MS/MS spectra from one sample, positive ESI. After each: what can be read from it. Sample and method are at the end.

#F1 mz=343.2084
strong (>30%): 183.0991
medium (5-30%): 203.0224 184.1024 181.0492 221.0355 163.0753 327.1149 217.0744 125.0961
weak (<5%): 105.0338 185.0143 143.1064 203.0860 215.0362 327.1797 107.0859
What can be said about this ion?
Best ion formula, uncertain: C16H32NaO6+. Estimated probability 0.85. It comes off at 59 s.
Peak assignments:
- m/z 105.0338 C7H5O+
- m/z 163.0753 C10H11O2+
- m/z 183.0991 C8H16NaO3+

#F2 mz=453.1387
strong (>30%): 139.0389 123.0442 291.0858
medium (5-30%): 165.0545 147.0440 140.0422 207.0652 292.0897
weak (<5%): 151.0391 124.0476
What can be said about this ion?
[M+H]+ of C21H24O11; a weak lead is Catechin 7-O-glucopyranoside, OCC1OC(Oc2cc(O)c3c(c2)OC(c2ccc(O)c(O)c2)C(O)C3)C(O)C(O)C1O or something close to it. Estimated probability 0.50. It comes off at 59 s.
Peak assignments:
- m/z 123.0442 C7H7O2+
- m/z 139.0389 C7H7O3+
- m/z 147.0440 C9H7O2+
- m/z 151.0391 C8H7O3+
- m/z 165.0545 C9H9O3+
- m/z 207.0652 C11H11O4+
- m/z 291.0858 C15H15O6+
Possible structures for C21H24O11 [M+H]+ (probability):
- Catechin 7-O-glucopyranoside, OCC1OC(Oc2cc(O)c3c(c2)OC(c2ccc(O)c(O)c2)C(O)C3)C(O)C(O)C1O (50%)
- Catechin-5-O-glucoside, OCC1OC(Oc2cc(O)cc3c2CC(O)C(c2ccc(O)c(O)c2)O3)C(O)C(O)C1O (17%)
- Catechin 4'-O-glucopyranoside, OCC1OC(Oc2ccc(C3Oc4cc(O)cc(O)c4CC3O)cc2O)C(O)C(O)C1O (7%)
- Catechin 3'-glucoside, OCC1OC(Oc2cc(C3Oc4cc(O)cc(O)c4CC3O)ccc2O)C(O)C(O)C1O (5%)
- something else (21%)

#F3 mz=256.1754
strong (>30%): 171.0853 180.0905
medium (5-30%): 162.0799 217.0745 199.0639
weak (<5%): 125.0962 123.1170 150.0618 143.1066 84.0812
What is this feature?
Composition C10H26NO6+; not identified further. A better scan would help confirm this. It comes off at 60 s.

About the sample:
Source given for the study: environmental samples
Instrument: Q-Exactive
Preparation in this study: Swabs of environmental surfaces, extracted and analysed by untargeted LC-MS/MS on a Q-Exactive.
This injection: material: environmental swab; setting: human habitat
Project: MS Human Habitat Group 2
Tags: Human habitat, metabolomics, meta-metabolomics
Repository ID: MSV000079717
